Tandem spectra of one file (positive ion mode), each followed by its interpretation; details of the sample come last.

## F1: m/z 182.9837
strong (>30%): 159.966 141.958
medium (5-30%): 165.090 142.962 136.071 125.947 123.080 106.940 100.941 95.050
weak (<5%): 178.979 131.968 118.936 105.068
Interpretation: Likely inorganic or metal-containing ion. Eluted at 1.2 min.

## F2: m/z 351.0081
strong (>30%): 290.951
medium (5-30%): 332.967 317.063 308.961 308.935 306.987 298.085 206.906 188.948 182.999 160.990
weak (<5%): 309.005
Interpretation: Likely inorganic or metal-containing ion. Eluted at 1.3 min.

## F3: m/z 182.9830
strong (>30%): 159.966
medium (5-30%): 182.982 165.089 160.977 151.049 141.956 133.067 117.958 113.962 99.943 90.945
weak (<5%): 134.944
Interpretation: Likely inorganic or metal-containing ion. Eluted at 1.3 min.

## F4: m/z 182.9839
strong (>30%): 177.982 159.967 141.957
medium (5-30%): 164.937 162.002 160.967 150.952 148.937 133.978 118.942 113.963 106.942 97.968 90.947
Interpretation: Likely inorganic or metal-containing ion. Eluted at 1.3 min.

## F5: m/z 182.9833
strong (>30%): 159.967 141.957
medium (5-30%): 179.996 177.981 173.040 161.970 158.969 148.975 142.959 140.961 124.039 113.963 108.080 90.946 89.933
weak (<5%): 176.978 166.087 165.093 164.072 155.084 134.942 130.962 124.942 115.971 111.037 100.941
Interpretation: Likely inorganic or metal-containing ion. Eluted at 1.3 min.

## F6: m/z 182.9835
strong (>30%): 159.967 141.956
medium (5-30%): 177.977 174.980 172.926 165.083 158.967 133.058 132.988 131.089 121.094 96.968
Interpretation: Likely inorganic or metal-containing ion. Eluted at 1.4 min.

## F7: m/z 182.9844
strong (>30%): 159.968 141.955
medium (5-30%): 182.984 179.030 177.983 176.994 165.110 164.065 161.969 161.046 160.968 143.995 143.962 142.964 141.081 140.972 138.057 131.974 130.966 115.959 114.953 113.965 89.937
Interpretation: Likely inorganic or metal-containing ion. Eluted at 1.6 min.

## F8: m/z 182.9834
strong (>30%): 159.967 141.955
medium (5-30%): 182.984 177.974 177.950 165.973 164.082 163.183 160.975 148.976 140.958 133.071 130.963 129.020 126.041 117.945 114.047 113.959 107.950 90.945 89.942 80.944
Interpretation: Likely inorganic or metal-containing ion. Eluted at 1.7 min.

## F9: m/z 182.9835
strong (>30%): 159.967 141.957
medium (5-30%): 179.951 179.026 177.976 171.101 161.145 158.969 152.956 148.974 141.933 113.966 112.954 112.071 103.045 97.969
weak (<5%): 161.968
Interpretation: Likely inorganic or metal-containing ion. Eluted at 1.8 min.

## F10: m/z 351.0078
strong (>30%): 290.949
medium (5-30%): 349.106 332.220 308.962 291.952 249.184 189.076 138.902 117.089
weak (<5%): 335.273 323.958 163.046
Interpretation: Likely inorganic or metal-containing ion. Eluted at 1.8 min.

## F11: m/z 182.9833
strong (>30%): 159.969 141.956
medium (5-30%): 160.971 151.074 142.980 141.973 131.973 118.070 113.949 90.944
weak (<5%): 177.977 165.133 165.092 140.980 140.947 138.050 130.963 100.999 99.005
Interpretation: Likely inorganic or metal-containing ion. Eluted at 2.0 min.

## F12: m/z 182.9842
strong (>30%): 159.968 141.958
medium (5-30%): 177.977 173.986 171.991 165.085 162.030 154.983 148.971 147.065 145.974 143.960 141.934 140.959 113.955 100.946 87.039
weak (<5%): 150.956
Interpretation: Likely inorganic or metal-containing ion. Eluted at 2.4 min.

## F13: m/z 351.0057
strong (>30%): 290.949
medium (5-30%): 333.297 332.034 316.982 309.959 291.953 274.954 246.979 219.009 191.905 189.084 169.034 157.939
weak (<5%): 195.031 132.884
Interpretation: Likely inorganic or metal-containing ion. Eluted at 3.1 min.

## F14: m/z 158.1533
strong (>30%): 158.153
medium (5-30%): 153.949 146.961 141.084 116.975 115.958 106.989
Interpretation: Ion formula probably C9H20NO+. This scan alone may not settle the call. Eluted at 5.8 min.

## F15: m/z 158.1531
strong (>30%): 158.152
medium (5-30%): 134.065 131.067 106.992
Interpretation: Ion formula probably C9H20NO+. This scan alone may not settle the call. Eluted at 5.8 min.

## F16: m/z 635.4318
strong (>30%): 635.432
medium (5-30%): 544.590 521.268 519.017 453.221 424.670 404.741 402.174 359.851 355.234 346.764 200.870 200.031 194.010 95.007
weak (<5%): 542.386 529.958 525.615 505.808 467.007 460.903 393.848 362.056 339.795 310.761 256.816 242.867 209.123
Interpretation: Ion formula probably C31H64NaO11+. This ion alone may not settle the call. Eluted at 8.6 min.

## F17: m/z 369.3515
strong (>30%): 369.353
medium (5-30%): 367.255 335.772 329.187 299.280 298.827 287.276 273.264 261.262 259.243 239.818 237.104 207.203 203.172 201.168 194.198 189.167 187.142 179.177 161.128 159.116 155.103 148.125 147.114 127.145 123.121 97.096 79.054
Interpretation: Low-mass fragments fit 159.116 C12H15+, 79.054 C6H7+. Eluted at 9.0 min.

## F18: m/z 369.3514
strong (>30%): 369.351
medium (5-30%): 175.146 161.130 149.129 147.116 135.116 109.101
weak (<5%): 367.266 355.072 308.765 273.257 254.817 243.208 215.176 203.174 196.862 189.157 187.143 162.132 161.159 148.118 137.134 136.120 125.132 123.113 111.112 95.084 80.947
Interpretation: Composition C27H45+; not identified further. Eluted at 9.1 min.

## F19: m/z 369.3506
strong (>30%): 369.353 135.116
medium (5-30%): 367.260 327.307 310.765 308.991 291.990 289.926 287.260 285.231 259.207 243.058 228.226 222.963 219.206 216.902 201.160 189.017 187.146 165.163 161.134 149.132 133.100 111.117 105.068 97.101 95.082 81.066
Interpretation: Low-mass fragments fit 165.163 C12H21+, 149.132 C11H17+, 135.116 C10H15+, 133.100 C10H13+, 111.117 C8H15+, 97.101 C7H13+. Eluted at 9.1 min.

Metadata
Acquired on: maXis
Study design: Standards and controls accompanying a study of the metabolome of Belizean sediment. The runs include pure compound standards, a resin blank and sediment extracts made with different solvents.
This injection: run type: standard; material: monactin; method: maXis
Dataset: Standards and Controls Relating to Belizean Sediment Metabolome Analysis
Keywords: Sediment metabolome
